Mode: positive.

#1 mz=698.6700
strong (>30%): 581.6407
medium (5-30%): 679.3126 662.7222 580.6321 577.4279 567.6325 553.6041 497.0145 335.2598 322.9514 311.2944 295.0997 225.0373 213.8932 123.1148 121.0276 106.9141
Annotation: Tentative composition C47H86NO2+. What was isolated is the M+2 isotope of that ion. RT = 74.3 min

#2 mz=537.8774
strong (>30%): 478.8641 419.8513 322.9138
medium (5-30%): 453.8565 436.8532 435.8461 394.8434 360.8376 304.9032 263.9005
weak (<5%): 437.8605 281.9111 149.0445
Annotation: Reads as inorganic or metal-containing ion. RT = 74.4 min

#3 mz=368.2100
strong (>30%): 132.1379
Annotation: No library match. Formula candidates: C16H34NO6S+, score 0.08. Small ions: 132.1379 C7H18NO+. RT = 74.5 min

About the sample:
Sample origin: Homo sapiens
MS platform: LTQ Orbitrap Velos
Sample: method: lipidomics LC-MS/MS positive mode, HSS T3 column, LTQ Orbitrap Velos; time: 12 h; treatment: icMERS-CoV infection; material: primary human airway epithelial cells
Title: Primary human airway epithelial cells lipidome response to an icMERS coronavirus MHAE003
